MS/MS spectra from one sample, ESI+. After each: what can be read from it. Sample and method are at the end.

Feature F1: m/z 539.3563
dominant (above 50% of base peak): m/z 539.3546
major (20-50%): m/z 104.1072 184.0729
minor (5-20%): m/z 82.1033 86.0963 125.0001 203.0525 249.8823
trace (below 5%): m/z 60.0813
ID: By mass alone: 104.1072 C5H14NO+, 86.0963 C5H12N+, 60.0813 C3H10N+. Retention 8.6 min.

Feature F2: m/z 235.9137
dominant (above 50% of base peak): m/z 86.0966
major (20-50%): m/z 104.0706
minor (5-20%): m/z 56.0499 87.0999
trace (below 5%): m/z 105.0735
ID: No annotation. Retention 9.2 min.

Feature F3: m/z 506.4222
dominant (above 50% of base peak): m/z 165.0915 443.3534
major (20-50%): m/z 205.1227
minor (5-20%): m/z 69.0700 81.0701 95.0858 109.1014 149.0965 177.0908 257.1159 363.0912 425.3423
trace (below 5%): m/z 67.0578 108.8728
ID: Best ion formula, uncertain: C31H56NO4+. Retention 9.0 min.
Possible structures for C31H52O4 [M+NH4]+ (probability): 0.16 CCOC(=O)C(C)CCCC(C)CCCC(C)CCCC1(C)CCc2c(C)c(O)c(C)c(C)c2O1 (in silico) | 0.84 none of these
Peak assignments: 443.3534 C29H47O3+ loss of C2H9NO | 425.3423 C29H45O2+ loss of C2H11NO2 | 205.1227 C13H17O2+ | 177.0908 C11H13O2+ | 165.0915 C10H13O2+ | 149.0965 C10H13O+ | 109.1014 C8H13+ | 95.0858 C7H11+ | 81.0701 C6H9+ | 69.0700 C5H9+

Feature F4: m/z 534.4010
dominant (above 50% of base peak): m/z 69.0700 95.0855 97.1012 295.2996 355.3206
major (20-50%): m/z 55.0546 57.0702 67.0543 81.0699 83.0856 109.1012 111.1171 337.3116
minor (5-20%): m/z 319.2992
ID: Tentative formulas, best first: C28H56NO8+ 0.78. Assuming C28H56NO8+: main product ions: 355.3206 C22H43O3+, 295.2996 C20H39O+, 111.1171 C8H15+, 109.1012 C8H13+, 97.1012 C7H13+, 95.0855 C7H11+, 83.0856 C6H11+, 81.0699 C6H9+, 69.0700 C5H9+, 67.0543 C5H7+, 57.0702 C4H9+, 55.0546 C4H7+. Retention 8.6 min.

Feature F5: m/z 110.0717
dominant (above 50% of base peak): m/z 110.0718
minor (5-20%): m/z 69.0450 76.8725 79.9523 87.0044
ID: Best ion formula, uncertain: C5H8N3+. Retention 10.0 min.

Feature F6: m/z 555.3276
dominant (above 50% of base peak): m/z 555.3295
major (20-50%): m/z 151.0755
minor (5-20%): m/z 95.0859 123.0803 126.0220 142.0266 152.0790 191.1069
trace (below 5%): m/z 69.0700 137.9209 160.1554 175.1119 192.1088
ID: By mass alone: 160.1554 C6H18N5+, 123.0803 C8H11O+, 95.0859 C7H11+, 69.0700 C5H9+. Retention 8.6 min.

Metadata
Species: Mus musculus
Acquired on: Q Exactive
Study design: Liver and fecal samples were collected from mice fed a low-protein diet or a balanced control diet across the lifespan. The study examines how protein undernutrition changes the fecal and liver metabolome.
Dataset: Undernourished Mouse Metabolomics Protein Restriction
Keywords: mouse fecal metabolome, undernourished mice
